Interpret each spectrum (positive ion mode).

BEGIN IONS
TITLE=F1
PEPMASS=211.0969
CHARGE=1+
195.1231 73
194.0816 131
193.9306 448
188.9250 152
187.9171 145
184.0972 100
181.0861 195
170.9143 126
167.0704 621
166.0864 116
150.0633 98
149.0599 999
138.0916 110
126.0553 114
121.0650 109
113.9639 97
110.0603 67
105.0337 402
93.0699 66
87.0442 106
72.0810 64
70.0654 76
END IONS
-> Likely formula C11H14O4 ([M+H]+, ion C11H15O4+). Estimated probability 0.77. Retention time: 0.8 min.
Peaks: 87.0442 C4H7O2+; 93.0699 C7H9+; 105.0337 C7H5O+; 121.0650 C8H9O+ (loss of C3H6O3); 149.0599 C9H9O2+ (loss of C2H6O2); 167.0704 C9H11O3+ (loss of C2H4O); 181.0861 C10H13O3+ (loss of CH2O)

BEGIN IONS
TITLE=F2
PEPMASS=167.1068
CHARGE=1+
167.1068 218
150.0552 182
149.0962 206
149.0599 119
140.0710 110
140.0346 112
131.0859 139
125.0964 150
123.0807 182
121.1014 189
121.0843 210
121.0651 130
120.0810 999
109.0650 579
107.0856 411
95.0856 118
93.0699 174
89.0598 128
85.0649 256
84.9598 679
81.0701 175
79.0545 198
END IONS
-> Precursor loses H2O to 149.0962, C2H2O to 125.0964, CH2O2 to 121.1014, C2H4O2 to 107.0856. Fragments with one fitting formula: 149.0962 C10H13O+, 125.0964 C8H13O+, 123.0807 C8H11O+, 121.1014 C9H13+, 121.0651 C8H9O+, 120.0810 C8H10N+, 109.0650 C7H9O+, 107.0856 C8H11+, 95.0856 C7H11+, 93.0699 C7H9+, 89.0598 C4H9O2+, 85.0649 C5H9O+, 81.0701 C6H9+, 79.0545 C6H7+. Possible markers: 120.0810 (phenylalanine immonium). Retention time: 0.7 min.

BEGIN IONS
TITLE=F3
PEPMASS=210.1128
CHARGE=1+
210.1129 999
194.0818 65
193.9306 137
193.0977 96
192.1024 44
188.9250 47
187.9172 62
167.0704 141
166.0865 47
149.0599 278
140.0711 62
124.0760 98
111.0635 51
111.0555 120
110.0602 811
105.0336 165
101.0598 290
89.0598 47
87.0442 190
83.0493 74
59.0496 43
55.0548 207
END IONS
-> The ion is C11H16NO3+. A better scan would help confirm this. Estimated probability 0.97. Retention time: 0.6 min.
Peaks: 55.0548 C4H7+; 59.0496 C3H7O+; 83.0493 C5H7O+; 87.0442 C4H7O2+; 101.0598 C5H9O2+; 105.0336 C7H5O+; 110.0602 C6H8NO+; 124.0760 C7H10NO+ (loss of C4H6O2); 140.0711 C7H10NO2+ (loss of C4H6O); 149.0599 C9H9O2+ (loss of C2H7NO); 166.0865 C9H12NO2+ (loss of C2H4O); 167.0704 C9H11O3+ (loss of C2H5N); 192.1024 C11H14NO2+ (loss of H2O); 194.0818 C10H12NO3+ (loss of CH4); 210.1129 C11H16NO3+ precursor

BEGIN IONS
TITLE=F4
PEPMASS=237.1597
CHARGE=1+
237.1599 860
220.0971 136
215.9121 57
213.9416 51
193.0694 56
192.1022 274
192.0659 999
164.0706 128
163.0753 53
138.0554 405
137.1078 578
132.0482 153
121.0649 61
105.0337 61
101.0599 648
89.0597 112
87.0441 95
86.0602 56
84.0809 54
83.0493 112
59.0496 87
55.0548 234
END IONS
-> Best ion formula, uncertain: C13H21N2O2+. Estimated probability 0.75. Retention time: 0.8 min.
Peaks: 55.0548 C4H7+; 59.0496 C3H7O+; 83.0493 C5H7O+; 84.0809 C5H10N+; 86.0602 C4H8NO+; 87.0441 C4H7O2+; 101.0599 C5H9O2+; 105.0337 C7H5O+; 121.0649 C8H9O+; 137.1078 C8H13N2+; 138.0554 C7H8NO2+ (loss of C6H13N); 163.0753 C10H11O2+ (loss of C3H10N2); 164.0706 C9H10NO2+ (loss of C4H11N); 192.1022 C11H14NO2+ (loss of C2H7N); 237.1599 C13H21N2O2+ precursor

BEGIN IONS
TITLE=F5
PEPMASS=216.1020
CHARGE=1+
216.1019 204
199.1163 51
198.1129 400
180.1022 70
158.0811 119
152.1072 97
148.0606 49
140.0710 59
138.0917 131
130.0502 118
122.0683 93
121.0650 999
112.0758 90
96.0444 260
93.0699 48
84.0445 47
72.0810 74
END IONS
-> Best ion formula, uncertain: C13H14NO2+. Estimated probability 0.57. Retention time: 0.8 min.
Peaks: 84.0445 C4H6NO+; 93.0699 C7H9+; 96.0444 C5H6NO+; 112.0758 C6H10NO+; 121.0650 C8H9O+ (loss of C5H5NO); 140.0710 C7H10NO2+ (loss of C6H4); 216.1019 C13H14NO2+ precursor

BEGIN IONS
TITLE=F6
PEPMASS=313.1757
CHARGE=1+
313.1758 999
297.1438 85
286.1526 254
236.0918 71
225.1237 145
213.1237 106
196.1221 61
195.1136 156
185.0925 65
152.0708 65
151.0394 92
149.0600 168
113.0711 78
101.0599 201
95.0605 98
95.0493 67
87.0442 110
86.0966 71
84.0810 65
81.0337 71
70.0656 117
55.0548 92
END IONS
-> Likely formula C15H24N2O5 ([M+H]+, ion C15H25N2O5+). A better scan would help confirm this. Estimated probability 0.77. Retention time: 0.7 min.
Peaks: 55.0548 C4H7+; 70.0656 C4H8N+; 81.0337 C5H5O+; 84.0810 C5H10N+; 86.0966 C5H12N+; 87.0442 C4H7O2+; 95.0493 C6H7O+; 95.0605 C5H7N2+; 101.0599 C5H9O2+; 113.0711 C5H9N2O+; 149.0600 C9H9O2+; 151.0394 C8H7O3+; 152.0708 C8H10NO2+; 185.0925 C8H13N2O3+; 195.1136 C10H15N2O2+; 213.1237 C10H17N2O3+; 225.1237 C11H17N2O3+ (loss of C4H8O2); 236.0918 C12H14NO4+ (loss of C3H11NO); 286.1526 C13H22N2O5+•; 313.1758 C15H25N2O5+ precursor

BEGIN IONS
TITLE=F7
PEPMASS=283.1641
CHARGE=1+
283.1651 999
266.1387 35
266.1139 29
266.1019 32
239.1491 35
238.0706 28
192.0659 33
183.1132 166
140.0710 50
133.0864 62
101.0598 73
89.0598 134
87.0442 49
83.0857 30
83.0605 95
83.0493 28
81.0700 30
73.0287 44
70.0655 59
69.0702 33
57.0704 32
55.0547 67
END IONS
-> Precursor loses NH3 to 266.1387. Fragments with one fitting formula: 140.0710 C7H10NO2+, 133.0864 C6H13O3+, 101.0598 C5H9O2+, 89.0598 C4H9O2+, 87.0442 C4H7O2+, 83.0857 C6H11+, 83.0605 C4H7N2+, 83.0493 C5H7O+, 81.0700 C6H9+, 73.0287 C3H5O2+, 70.0655 C4H8N+, 69.0702 C5H9+, 57.0704 C4H9+, 55.0547 C4H7+. Possible markers: 133.0864 (polyethylene glycol unit), 89.0598 (polyethylene glycol unit), 70.0655 (proline immonium). Retention time: 0.7 min.

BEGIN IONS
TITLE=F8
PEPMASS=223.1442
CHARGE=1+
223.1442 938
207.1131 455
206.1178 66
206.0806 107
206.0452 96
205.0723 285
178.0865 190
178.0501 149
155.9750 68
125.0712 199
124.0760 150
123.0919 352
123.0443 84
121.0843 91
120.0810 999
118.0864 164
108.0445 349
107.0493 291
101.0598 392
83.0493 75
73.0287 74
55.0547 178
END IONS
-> Best ion formula, uncertain: C12H19N2O2+. Estimated probability 0.87. Retention time: 0.6 min.
Peaks: 55.0547 C4H7+; 73.0287 C3H5O2+; 83.0493 C5H7O+; 101.0598 C5H9O2+; 107.0493 C7H7O+; 108.0445 C6H6NO+; 118.0864 C5H12NO2+; 120.0810 C8H10N+; 123.0443 C7H7O2+; 123.0919 C7H11N2+; 124.0760 C7H10NO+ (loss of C5H9NO); 125.0712 C6H9N2O+ (loss of C6H10O); 178.0865 C10H12NO2+ (loss of C2H7N); 206.1178 C12H16NO2+ (loss of NH3); 207.1131 C11H15N2O2+ (loss of CH4); 223.1442 C12H19N2O2+ precursor

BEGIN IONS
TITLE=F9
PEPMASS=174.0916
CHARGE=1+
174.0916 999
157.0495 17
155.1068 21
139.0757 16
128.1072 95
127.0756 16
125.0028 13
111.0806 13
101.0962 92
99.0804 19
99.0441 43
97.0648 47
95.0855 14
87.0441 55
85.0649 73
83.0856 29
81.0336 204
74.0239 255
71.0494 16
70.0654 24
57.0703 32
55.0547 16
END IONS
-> Best ion formula, uncertain: C11H12NO+. A better scan would help confirm this. Retention time: 0.6 min.

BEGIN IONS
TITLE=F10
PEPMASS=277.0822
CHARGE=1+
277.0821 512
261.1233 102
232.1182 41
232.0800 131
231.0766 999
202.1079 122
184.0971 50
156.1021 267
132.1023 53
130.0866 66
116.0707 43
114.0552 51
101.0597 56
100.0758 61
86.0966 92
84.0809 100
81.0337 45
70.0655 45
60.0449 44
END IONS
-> Best ion formula, uncertain: C13H13N2O5+. A better scan would help confirm this. Estimated probability 0.78. Retention time: 0.8 min.
Peaks: 60.0449 C2H6NO+; 70.0655 C4H8N+; 81.0337 C5H5O+; 101.0597 C5H9O2+; 114.0552 C5H8NO2+; 231.0766 C12H11N2O3+ (loss of CH2O2); 277.0821 C13H13N2O5+ precursor

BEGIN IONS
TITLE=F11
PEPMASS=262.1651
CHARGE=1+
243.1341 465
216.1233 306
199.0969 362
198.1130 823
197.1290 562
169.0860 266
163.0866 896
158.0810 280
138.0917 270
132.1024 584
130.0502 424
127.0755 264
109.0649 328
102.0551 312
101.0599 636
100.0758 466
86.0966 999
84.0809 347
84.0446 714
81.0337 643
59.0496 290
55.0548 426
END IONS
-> The ion is C12H24NO5+. A better scan would help confirm this. Estimated probability 0.95. Retention time: 0.8 min.
Peaks: 55.0548 C4H7+; 59.0496 C3H7O+; 81.0337 C5H5O+; 101.0599 C5H9O2+; 109.0649 C7H9O+; 127.0755 C7H11O2+; 158.0810 C7H12NO3+; 169.0860 C9H13O3+ (loss of C3H11NO2); 198.1130 C10H16NO3+ (loss of C2H8O2); 199.0969 C10H15O4+ (loss of C2H9NO); 216.1233 C10H18NO4+ (loss of C2H6O)

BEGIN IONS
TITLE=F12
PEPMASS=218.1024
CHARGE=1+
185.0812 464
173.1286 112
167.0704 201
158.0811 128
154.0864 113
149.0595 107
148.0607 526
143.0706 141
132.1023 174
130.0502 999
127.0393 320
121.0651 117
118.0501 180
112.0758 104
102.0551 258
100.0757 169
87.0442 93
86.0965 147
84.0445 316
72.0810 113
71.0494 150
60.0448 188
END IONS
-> [M+H]+ of C9H15NO5; a weak lead is 2-(butanoylamino)pentanedioic acid, CCCC(=O)NC(CCC(=O)O)C(=O)O or something close to it. Likely class: Carboxylic acids and derivatives. Estimated probability 0.54. Retention time: 0.7 min.
Possible structures for C9H15NO5 [M+H]+ (probability): 0.27 2-(butanoylamino)pentanedioic acid, CCCC(=O)NC(CCC(=O)O)C(=O)O; 0.73 none of these
Peaks: 60.0448 C2H6NO+; 71.0494 C4H7O+; 72.0810 C4H10N+; 84.0445 C4H6NO+; 86.0965 C5H12N+; 87.0442 C4H7O2+; 100.0757 C5H10NO+; 102.0551 C4H8NO2+; 112.0758 C6H10NO+; 118.0501 C4H8NO3+; 121.0651 C8H9O+ (loss of CH7NO4); 127.0393 C6H7O3+ (loss of C3H9NO2); 130.0502 C5H8NO3+ (loss of C4H8O2); 132.1023 C6H14NO2+ (loss of C3H2O3); 143.0706 C7H11O3+ (loss of C2H5NO2); 148.0607 C5H10NO4+ (loss of C4H6O); 154.0864 C8H12NO2+ (loss of CH2O2 + H2O); 158.0811 C7H12NO3+ (loss of C2H4O2)

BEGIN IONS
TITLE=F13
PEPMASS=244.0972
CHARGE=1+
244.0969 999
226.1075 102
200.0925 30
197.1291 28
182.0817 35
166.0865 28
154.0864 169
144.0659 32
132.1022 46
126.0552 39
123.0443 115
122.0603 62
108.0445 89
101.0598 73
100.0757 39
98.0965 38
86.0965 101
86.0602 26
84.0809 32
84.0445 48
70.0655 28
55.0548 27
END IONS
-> Likely formula C14H13NO3 ([M+H]+, ion C14H14NO3+). Retention time: 0.7 min.

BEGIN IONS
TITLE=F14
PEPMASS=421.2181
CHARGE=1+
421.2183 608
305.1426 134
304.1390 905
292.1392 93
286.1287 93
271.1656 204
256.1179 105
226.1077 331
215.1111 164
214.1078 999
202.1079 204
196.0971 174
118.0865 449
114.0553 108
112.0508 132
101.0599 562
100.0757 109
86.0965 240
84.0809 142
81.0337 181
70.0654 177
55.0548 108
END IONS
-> Best ion formula, uncertain: C18H33N2O9+. Another ion of the same compound would help confirm this. Estimated probability 0.51. Retention time: 0.8 min.
Peaks: 55.0548 C4H7+; 70.0654 C4H8N+; 81.0337 C5H5O+; 84.0809 C5H10N+; 86.0965 C5H12N+; 100.0757 C5H10NO+; 101.0599 C5H9O2+; 114.0553 C5H8NO2+; 118.0865 C5H12NO2+; 196.0971 C10H14NO3+; 202.1079 C9H16NO4+; 214.1078 C10H16NO4+; 226.1077 C11H16NO4+; 256.1179 C12H18NO5+; 271.1656 C13H23N2O4+; 286.1287 C13H20NO6+; 292.1392 C12H22NO7+; 304.1390 C13H22NO7+; 421.2183 C18H33N2O9+ precursor

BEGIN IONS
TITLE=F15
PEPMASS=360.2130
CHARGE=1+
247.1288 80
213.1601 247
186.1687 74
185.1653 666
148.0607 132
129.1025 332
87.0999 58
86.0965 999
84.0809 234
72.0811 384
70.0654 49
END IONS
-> [M+H]+ of C16H29N3O6; a weak lead is Leu-Val-Glu, CC(C)CC(N)C(=O)NC(C(=O)NC(CCC(=O)O)C(=O)O)C(C)C or something close to it. Estimated probability 0.51. Retention time: 0.6 min.
Possible structures for C16H29N3O6 [M+H]+ (probability): 0.06 Val-Ile-Glu, CCC(C)C(NC(=O)C(N)C(C)C)C(=O)NC(CCC(=O)O)C(=O)O; 0.04 Leu-Val-Glu, CC(C)CC(N)C(=O)NC(C(=O)NC(CCC(=O)O)C(=O)O)C(C)C; 0.04 Ile-Val-Glu, CCC(C)C(N)C(=O)NC(C(=O)NC(CCC(=O)O)C(=O)O)C(C)C; 0.86 none of these
Peaks: 70.0654 C4H8N+; 72.0811 C4H10N+; 84.0809 C5H10N+; 86.0965 C5H12N+; 129.1025 C6H13N2O+; 148.0607 C5H10NO4+; 185.1653 C10H21N2O+; 213.1601 C11H21N2O2+; 247.1288 C10H19N2O5+

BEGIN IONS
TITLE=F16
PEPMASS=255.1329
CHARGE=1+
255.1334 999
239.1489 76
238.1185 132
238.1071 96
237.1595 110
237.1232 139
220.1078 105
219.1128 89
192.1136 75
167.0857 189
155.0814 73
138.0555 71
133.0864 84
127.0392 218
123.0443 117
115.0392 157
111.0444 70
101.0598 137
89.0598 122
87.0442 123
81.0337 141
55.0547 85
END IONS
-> Precursor loses NH3 to 238.1071, H2O to 237.1232, 2 H2O to 219.1128. Fragments with one fitting formula: 155.0814 C7H11N2O2+, 138.0555 C7H8NO2+, 133.0864 C6H13O3+, 127.0392 C6H7O3+, 123.0443 C7H7O2+, 115.0392 C5H7O3+, 111.0444 C6H7O2+, 101.0598 C5H9O2+, 89.0598 C4H9O2+, 87.0442 C4H7O2+, 81.0337 C5H5O+, 55.0547 C4H7+. Possible markers: 133.0864 (polyethylene glycol unit), 89.0598 (polyethylene glycol unit). Retention time: 0.6 min.

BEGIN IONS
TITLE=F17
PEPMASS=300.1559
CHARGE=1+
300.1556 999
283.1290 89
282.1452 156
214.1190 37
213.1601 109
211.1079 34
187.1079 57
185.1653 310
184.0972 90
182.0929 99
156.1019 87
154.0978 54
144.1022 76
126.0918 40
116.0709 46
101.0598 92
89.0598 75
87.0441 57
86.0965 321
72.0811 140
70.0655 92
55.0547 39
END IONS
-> Best ion formula, uncertain: C13H22N3O5+. A better scan would help confirm this. Estimated probability 0.75. Retention time: 0.7 min.
Peaks: 55.0547 C4H7+; 70.0655 C4H8N+; 72.0811 C4H10N+; 86.0965 C5H12N+; 87.0441 C4H7O2+; 89.0598 C4H9O2+; 101.0598 C5H9O2+; 116.0709 C5H10NO2+; 126.0918 C7H12NO+; 144.1022 C7H14NO2+; 154.0978 C7H12N3O+; 156.1019 C8H14NO2+; 182.0929 C8H12N3O2+; 184.0972 C9H14NO3+; 185.1653 C10H21N2O+; 187.1079 C8H15N2O3+; 211.1079 C10H15N2O3+ (loss of C3H7NO2); 213.1601 C11H21N2O2+ (loss of C2HNO3); 214.1190 C9H16N3O3+ (loss of C4H6O2); 282.1452 C13H20N3O4+ (loss of H2O); 283.1290 C13H19N2O5+ (loss of NH3); 300.1556 C13H22N3O5+ precursor

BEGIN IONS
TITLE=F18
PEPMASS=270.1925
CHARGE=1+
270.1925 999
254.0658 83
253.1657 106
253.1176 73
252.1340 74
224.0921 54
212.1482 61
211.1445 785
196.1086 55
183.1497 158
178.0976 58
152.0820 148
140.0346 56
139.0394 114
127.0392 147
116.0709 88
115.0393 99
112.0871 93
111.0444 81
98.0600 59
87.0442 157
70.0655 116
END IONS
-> Best ion formula, uncertain: C12H24N5O2+. Likely class: Carboxylic acids and derivatives. Estimated probability 0.66. Retention time: 0.8 min.
Possible structures for C12H23N5O2 [M+H]+ (probability): 0.21 cyclo(L-Leu-Arg), CC(C)CC1NC(=O)C(CCCNC(=N)N)NC1=O; 0.79 none of these
Peaks: 70.0655 C4H8N+; 87.0442 C4H7O2+; 98.0600 C5H8NO+; 111.0444 C6H7O2+; 112.0871 C5H10N3+; 116.0709 C5H10NO2+; 152.0820 C7H10N3O+; 178.0976 C9H12N3O+ (loss of C3H12N2O); 183.1497 C10H19N2O+ (loss of C2H5N3O); 196.1086 C9H14N3O2+ (loss of C3H10N2); 211.1445 C11H19N2O2+ (loss of CH5N3); 253.1657 C12H21N4O2+ (loss of NH3); 270.1925 C12H24N5O2+ precursor

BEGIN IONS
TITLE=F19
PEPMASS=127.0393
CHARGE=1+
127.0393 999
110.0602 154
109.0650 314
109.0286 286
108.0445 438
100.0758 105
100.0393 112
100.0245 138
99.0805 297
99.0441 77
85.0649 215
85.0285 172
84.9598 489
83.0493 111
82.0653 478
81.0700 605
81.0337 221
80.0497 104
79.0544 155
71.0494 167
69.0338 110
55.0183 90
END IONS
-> Best ion formula, uncertain: C6H7O3+. Some main peaks are unassigned, so the spectrum may be mixed. Retention time: 0.8 min.

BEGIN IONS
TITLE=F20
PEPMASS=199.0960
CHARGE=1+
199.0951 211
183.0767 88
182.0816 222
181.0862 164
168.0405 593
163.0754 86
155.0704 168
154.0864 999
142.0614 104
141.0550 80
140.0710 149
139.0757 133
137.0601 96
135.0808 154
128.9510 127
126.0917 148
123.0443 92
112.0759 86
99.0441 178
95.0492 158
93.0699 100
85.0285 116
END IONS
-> Best ion formula, uncertain: C10H15O4+. A better scan would help confirm this. Retention time: 0.7 min.

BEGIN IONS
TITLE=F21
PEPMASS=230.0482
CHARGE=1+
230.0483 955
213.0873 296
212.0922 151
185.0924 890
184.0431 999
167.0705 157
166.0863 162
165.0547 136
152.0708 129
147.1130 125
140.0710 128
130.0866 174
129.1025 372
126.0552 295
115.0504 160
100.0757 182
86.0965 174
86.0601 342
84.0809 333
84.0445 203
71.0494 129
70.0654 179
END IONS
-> Likely formula C9H11NO4S ([M+H]+, ion C9H12NO4S+). A better scan would help confirm this. Estimated probability 0.74. Retention time: 0.6 min.
Possible structures for C9H11NO4S [M+H]+ (probability): 0.06 CC1=C(C)C(=O)N(C(CS)C(=O)O)C1=O (in silico); 0.04 CC1=C(O)C(=O)C2(C)SCC(C(=O)O)N12; 0.90 none of these
Peaks: 70.0654 C4H8N+; 71.0494 C4H7O+; 84.0445 C4H6NO+; 84.0809 C5H10N+; 86.0601 C4H8NO+; 100.0757 C5H10NO+; 126.0552 C6H8NO2+; 130.0866 C6H12NO2+ (loss of C3O2S); 140.0710 C7H10NO2+ (loss of C2H2O2S); 152.0708 C8H10NO2+ (loss of CH2O2S); 165.0547 C9H9O3+ (loss of H3NOS); 166.0863 C9H12NO2+ (loss of O2S); 167.0705 C9H11O3+ (loss of HNOS); 184.0431 C8H10NO2S+ (loss of CH2O2); 230.0483 C9H12NO4S+ precursor

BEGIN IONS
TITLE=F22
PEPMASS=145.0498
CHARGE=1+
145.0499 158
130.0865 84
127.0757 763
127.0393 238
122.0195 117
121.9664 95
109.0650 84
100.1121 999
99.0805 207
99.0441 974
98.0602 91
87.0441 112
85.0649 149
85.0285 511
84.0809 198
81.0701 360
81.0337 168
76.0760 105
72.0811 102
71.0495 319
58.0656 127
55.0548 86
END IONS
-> Precursor loses H2O to 127.0393, CH2O2 to 99.0441, C2H4O2 to 85.0285, C2H2O3 to 71.0495. Fragments with one fitting formula: 127.0393 C6H7O3+, 99.0441 C5H7O2+, 87.0441 C4H7O2+, 85.0649 C5H9O+, 85.0285 C4H5O2+, 81.0337 C5H5O+, 71.0495 C4H7O+, 55.0548 C4H7+. Retention time: 0.7 min.

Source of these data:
Source: Homo sapiens
MS platform: Q Exactive
Study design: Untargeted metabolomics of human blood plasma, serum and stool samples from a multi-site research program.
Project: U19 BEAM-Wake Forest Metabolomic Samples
Tags: Serum, Plasma, Fecal
